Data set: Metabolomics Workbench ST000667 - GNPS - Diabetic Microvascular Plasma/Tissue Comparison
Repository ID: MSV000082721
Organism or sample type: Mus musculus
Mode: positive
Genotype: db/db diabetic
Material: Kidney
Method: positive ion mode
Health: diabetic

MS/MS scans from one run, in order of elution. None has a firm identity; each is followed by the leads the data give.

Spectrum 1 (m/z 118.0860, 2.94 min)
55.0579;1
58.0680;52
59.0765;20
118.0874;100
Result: Ion formula C5H12NO2+; adduct and structure open.

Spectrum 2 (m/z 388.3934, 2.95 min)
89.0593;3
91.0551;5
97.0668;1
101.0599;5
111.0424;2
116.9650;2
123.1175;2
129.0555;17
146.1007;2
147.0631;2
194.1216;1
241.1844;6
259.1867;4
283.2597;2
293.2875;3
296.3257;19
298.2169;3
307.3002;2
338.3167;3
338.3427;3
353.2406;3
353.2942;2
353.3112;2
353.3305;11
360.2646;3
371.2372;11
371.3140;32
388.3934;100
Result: Tentative composition C27H50N+.

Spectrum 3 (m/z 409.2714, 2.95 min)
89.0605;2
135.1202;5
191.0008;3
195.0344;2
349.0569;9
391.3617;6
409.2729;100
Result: Ion formula C25H38NaO3+; adduct and structure open. Another ion of the same compound would help confirm this.
